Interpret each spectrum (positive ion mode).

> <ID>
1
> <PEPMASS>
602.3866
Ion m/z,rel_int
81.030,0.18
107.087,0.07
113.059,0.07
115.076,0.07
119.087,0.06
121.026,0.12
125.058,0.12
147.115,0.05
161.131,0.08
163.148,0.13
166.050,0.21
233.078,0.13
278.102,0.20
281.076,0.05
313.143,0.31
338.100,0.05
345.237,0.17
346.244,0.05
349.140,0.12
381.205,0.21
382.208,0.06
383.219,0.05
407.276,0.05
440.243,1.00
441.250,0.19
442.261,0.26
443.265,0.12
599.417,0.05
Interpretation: Low-mass fragments fit 163.148 C12H19+, 115.076 C6H11O2+, 113.059 C6H9O2+. It comes off at 11.6 min.

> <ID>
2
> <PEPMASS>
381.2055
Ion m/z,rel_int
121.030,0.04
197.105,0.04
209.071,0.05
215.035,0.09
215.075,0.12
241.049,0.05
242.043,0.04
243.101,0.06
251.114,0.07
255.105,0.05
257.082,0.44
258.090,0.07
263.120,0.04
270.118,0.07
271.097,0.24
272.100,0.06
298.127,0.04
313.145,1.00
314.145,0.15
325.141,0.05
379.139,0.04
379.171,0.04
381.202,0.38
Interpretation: Ion formula probably C22H30NaO4+. A better scan would help confirm this. It comes off at 11.8 min.

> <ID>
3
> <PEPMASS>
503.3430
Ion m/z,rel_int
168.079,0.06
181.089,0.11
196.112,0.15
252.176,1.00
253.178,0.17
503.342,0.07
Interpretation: Ion formula probably C36H43N2+. A better scan would help confirm this. It comes off at 11.7 min.
Assigned peaks: 181.089 C13H11N+• | 196.112 C14H14N+ | 252.176 C18H22N+

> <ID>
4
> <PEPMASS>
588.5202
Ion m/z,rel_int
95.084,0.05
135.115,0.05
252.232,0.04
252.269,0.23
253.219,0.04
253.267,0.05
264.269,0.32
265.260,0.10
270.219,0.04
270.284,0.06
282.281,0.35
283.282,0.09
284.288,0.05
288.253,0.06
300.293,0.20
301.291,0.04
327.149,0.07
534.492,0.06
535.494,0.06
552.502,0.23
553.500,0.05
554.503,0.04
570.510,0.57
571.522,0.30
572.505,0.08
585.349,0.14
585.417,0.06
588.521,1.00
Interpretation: Ion formula probably C34H70NO6+. A better scan would help confirm this. It comes off at 11.7 min.

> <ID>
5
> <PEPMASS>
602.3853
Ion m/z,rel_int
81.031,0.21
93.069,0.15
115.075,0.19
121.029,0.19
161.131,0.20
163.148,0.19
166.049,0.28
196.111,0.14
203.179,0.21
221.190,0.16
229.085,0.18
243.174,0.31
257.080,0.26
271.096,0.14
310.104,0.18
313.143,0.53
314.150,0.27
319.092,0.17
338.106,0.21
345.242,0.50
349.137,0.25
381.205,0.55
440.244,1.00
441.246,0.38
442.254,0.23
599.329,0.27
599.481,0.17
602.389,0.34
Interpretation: Low-mass fragments fit 163.148 C12H19+, 115.075 C6H11O2+. It comes off at 11.7 min.

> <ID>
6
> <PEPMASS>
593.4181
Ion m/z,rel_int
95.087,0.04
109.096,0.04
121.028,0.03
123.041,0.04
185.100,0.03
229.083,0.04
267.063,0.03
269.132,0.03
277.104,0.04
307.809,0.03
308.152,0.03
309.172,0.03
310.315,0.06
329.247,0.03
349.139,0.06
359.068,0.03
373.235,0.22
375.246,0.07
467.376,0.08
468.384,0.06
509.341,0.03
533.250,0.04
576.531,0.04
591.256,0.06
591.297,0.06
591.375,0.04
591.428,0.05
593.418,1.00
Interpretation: A weak lead: PA 28:0, C31H61O8P, [M+H]+. It comes off at 11.6 min.

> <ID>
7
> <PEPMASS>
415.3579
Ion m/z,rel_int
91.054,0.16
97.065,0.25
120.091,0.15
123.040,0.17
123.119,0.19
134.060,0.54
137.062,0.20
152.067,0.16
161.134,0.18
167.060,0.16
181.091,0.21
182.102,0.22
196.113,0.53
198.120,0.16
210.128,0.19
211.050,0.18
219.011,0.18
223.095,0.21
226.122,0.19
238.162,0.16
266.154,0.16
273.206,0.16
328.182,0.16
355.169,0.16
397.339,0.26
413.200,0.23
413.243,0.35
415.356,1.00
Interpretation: Ion formula C28H47O2+; adduct and structure open. A better scan would help confirm this. Much of the strong signal is not assigned to this ion. It comes off at 11.6 min.

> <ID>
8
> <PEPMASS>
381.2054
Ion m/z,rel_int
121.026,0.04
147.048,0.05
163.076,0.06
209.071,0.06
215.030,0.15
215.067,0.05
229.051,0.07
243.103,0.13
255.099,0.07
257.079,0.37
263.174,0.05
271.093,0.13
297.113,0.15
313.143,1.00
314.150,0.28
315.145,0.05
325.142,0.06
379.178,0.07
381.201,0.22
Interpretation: Ion formula probably C22H30NaO4+. A better scan would help confirm this. It comes off at 11.8 min.

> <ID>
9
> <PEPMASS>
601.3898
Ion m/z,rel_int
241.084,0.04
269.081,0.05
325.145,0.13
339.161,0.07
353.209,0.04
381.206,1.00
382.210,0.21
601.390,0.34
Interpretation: Ion formula probably C39H53O5+. It comes off at 11.6 min.
Assigned peaks: 269.081 C16H13O4+ | 381.206 C24H29O4+ | 601.390 C39H53O5+ precursor

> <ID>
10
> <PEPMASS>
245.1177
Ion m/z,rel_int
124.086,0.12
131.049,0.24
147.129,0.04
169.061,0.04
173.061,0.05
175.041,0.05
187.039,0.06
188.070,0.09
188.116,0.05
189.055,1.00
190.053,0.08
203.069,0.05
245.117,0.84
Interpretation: [M+H]+ of C15H16O3; best candidate, uncertain: Osthole, COc1ccc2ccc(=O)oc2c1CC=C(C)C. Likely class: Coumarins and derivatives. It comes off at 11.8 min.
Assigned peaks: 131.049 C9H7O+ | 187.039 C11H7O3+ | 189.055 C11H9O3+ | 245.117 C15H17O3+ precursor
Possible structures for C15H16O3 [M+H]+ (probability): 57% Osthole, COc1ccc2ccc(=O)oc2c1CC=C(C)C | 6% 7-methoxy-8-pent-2-enylchromen-2-one, CCC=CCc1c(OC)ccc2ccc(=O)oc12 | 37% not listed

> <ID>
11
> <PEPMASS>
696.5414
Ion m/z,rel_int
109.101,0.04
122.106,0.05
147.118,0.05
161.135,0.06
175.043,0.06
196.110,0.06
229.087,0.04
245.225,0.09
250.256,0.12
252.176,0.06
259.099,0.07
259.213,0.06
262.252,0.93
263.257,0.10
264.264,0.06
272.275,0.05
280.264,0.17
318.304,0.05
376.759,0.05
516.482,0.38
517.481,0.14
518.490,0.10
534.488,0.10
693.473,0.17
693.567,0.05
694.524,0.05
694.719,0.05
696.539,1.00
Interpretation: Likely formula C40H73NO8 ([M+H]+, ion C40H74NO8+). It comes off at 11.6 min.

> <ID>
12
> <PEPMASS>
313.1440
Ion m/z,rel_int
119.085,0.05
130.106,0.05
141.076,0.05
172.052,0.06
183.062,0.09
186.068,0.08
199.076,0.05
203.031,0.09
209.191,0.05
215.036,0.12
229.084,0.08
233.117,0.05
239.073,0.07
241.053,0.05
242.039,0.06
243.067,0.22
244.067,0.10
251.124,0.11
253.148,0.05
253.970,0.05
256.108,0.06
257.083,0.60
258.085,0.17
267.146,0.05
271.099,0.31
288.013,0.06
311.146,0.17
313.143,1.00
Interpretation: Likely formula C19H20O4 ([M+H]+, ion C19H21O4+). It comes off at 11.7 min.

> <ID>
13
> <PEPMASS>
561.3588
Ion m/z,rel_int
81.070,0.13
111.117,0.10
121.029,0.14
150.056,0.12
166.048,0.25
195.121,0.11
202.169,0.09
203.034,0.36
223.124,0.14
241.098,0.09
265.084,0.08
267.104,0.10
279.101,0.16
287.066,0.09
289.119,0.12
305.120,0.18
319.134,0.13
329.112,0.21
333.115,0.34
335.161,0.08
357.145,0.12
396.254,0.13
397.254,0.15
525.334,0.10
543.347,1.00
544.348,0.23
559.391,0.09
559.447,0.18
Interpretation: Losses from the precursor: H2O to 543.347. Low-mass fragments fit 111.117 C8H15+, 81.070 C6H9+. It comes off at 11.7 min.

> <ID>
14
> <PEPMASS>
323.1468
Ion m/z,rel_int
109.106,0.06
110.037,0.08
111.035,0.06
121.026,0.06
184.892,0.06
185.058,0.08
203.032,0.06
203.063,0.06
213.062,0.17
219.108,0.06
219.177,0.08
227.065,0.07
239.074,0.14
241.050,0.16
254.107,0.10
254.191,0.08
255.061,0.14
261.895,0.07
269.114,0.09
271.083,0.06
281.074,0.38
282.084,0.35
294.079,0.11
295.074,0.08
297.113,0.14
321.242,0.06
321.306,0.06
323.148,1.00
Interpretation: Ion formula probably C15H24NaO6+. This spectrum alone may not be enough to confirm it. Much of the strong signal is not assigned to this ion. It comes off at 11.6 min.

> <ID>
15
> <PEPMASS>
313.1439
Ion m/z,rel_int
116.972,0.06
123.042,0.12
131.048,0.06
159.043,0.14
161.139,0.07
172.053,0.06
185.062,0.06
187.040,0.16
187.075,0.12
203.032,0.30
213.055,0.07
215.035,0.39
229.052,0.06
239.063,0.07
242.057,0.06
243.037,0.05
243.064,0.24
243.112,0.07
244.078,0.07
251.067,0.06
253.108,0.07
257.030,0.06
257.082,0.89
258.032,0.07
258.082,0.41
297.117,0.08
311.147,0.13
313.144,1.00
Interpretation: Likely formula C19H20O4 ([M+H]+, ion C19H21O4+). It comes off at 11.8 min.

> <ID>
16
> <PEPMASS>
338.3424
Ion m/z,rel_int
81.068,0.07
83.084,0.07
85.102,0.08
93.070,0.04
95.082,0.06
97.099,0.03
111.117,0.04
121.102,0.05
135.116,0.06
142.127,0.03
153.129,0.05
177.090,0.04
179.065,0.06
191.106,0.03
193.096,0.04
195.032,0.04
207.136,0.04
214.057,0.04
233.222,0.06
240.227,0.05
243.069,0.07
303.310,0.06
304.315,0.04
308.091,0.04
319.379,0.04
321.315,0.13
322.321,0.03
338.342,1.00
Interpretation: Ion formula C22H44NO+; adduct and structure open. It comes off at 11.8 min.

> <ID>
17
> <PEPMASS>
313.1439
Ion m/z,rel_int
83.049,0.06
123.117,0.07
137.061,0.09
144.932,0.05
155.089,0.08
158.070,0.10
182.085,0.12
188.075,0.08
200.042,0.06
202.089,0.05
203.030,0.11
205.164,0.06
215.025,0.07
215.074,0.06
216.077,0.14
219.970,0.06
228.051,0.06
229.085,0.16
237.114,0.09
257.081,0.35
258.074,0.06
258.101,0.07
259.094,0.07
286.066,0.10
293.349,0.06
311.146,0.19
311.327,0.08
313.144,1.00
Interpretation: Likely formula C19H20O4 ([M+H]+, ion C19H21O4+). It comes off at 11.7 min.

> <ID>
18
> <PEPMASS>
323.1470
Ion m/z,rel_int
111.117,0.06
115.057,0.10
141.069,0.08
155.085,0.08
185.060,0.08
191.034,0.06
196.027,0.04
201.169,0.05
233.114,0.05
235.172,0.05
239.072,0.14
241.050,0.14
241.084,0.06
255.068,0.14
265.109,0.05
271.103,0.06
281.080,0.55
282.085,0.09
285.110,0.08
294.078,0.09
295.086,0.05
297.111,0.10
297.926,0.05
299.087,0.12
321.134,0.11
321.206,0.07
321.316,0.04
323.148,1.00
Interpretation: Low-mass fragments fit 155.085 C12H11+, 111.117 C8H15+. It comes off at 11.7 min.

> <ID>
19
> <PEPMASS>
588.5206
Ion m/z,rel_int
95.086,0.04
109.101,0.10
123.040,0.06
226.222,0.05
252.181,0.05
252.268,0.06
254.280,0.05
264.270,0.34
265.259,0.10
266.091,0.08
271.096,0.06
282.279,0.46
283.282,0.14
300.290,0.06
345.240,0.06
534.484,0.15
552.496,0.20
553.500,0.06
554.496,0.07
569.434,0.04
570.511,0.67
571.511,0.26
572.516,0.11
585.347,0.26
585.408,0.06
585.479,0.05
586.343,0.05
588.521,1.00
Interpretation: Ion formula probably C34H70NO6+. A better scan would help confirm this. It comes off at 11.7 min.

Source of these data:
Organism or sample type: Citrus sinensis
Mass spectrometer: maXis 4G
Preparation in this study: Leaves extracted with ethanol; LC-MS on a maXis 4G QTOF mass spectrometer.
Run details: method: maXis 4G LC-MS; material: leaf; extract: ethanol
Dataset: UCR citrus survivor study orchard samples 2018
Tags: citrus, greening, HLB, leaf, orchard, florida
